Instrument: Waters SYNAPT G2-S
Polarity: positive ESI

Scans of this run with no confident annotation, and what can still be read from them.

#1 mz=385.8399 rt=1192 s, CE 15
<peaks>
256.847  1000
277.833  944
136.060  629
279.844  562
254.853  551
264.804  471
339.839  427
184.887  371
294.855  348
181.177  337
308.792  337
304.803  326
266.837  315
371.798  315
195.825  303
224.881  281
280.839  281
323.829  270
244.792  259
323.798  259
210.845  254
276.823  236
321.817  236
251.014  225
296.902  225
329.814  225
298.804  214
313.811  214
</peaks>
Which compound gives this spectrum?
Losses from the precursor: CH2O2 to 339.839. Formula: undetermined. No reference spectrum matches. The spectrum may be mixed.

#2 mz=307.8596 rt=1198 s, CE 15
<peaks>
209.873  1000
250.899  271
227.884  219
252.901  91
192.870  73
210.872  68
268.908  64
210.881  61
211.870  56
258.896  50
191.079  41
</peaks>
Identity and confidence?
Likely inorganic or metal-containing ion. This scan alone may not settle the call. The spectrum may be mixed.

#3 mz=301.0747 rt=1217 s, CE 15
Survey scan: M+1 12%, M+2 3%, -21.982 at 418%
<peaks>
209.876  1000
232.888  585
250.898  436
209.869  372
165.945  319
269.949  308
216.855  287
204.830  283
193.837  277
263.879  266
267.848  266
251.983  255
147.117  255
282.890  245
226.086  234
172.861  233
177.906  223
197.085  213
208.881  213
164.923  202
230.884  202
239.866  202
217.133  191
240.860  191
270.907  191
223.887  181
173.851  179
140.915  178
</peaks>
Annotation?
Composition C18H15NaOP+; not identified further. This ion alone may not settle the call. Much of the strong signal is not assigned to this ion.

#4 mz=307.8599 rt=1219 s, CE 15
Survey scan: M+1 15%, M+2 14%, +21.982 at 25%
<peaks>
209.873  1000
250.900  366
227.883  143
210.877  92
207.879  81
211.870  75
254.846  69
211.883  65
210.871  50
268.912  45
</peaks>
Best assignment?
Likely inorganic or metal-containing ion.

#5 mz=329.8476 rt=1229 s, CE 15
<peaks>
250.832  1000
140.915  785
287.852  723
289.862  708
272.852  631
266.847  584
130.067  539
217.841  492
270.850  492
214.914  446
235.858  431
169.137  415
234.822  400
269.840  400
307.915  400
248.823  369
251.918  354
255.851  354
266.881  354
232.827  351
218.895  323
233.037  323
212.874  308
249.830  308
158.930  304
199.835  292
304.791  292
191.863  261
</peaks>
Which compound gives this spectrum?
Losses from the precursor: C2H2O3 to 255.851. Formula: undetermined. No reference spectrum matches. The spectrum may be mixed.

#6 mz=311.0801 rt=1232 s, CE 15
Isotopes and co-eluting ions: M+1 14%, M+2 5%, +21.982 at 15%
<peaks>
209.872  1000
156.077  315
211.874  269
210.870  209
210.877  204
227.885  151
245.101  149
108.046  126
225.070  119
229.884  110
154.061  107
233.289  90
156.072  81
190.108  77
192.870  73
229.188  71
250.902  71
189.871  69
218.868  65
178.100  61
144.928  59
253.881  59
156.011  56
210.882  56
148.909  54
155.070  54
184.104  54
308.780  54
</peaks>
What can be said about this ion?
Tentative composition C12H15N4O4S+. Much of the strong signal is not assigned to this ion.

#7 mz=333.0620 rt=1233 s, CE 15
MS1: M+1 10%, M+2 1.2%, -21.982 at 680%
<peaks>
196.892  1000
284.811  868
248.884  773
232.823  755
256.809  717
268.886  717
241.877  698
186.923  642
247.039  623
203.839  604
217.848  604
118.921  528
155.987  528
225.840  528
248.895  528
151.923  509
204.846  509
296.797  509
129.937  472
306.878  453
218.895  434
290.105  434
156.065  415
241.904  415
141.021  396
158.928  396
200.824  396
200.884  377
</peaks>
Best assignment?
Tentative composition C12H14N4NaO4S+. This ion alone may not settle the call. Much of the strong signal is not assigned to this ion.

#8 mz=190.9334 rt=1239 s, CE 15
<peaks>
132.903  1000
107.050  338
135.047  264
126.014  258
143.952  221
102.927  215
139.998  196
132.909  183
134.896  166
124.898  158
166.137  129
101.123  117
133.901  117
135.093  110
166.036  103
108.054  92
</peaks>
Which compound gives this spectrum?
Likely inorganic or metal-containing ion. This scan alone may not settle the call.

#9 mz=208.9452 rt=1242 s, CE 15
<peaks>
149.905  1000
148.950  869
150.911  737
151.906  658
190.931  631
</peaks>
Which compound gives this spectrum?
Likely inorganic or metal-containing ion. This scan alone may not settle the call. The spectrum may be mixed.

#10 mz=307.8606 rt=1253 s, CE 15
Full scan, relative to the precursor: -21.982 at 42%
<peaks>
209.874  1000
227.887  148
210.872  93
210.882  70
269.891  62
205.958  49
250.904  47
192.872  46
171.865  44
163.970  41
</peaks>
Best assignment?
Likely inorganic or metal-containing ion. This scan alone may not settle the call.

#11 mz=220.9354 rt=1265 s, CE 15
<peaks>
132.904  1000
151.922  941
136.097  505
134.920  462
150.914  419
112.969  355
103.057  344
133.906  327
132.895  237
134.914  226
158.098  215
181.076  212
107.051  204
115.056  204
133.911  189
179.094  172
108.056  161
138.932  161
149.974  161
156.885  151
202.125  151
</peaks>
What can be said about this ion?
Formula: undetermined. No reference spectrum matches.

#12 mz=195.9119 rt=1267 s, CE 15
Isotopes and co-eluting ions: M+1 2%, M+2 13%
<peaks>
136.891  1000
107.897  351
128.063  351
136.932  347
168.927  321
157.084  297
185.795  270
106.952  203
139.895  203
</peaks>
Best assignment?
Tentative composition C6HCl2KN+. This scan alone may not settle the call. Much of the strong signal is not assigned to this ion.

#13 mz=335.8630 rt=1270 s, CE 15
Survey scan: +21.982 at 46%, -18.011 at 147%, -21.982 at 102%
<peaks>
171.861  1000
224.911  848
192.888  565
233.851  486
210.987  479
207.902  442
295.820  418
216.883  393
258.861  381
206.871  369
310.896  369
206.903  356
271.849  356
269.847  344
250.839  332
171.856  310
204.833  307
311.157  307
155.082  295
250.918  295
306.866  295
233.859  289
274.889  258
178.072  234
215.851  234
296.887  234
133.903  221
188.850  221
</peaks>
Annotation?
Losses from the precursor: CH2O2 + H2O to 271.849. Formula: undetermined. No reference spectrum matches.

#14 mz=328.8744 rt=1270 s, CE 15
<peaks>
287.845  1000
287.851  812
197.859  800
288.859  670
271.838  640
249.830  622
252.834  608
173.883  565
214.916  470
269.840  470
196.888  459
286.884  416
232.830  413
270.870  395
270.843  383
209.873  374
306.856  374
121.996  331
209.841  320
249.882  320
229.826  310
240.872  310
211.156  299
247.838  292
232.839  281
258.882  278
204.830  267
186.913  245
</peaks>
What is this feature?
Formula: undetermined. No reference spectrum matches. The spectrum may be mixed.

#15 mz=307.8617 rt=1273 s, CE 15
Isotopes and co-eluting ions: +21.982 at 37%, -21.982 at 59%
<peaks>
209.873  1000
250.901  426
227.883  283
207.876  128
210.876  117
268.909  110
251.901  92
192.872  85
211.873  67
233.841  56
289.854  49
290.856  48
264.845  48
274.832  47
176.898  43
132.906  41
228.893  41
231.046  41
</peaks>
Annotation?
Likely inorganic or metal-containing ion. This scan alone may not settle the call.
